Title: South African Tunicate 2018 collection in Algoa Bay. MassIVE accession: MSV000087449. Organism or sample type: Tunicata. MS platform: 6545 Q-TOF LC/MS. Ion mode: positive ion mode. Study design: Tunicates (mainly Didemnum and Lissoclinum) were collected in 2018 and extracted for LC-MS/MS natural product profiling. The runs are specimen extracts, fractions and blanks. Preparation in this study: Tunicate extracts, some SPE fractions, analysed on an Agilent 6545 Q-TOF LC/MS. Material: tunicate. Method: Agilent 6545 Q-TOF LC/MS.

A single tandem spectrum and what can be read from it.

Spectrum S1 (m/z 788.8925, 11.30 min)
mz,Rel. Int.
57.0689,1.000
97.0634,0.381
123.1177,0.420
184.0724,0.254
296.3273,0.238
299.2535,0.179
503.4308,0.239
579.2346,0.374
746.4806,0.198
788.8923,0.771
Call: Ion formula probably C55H114N+. A better scan would help confirm this.
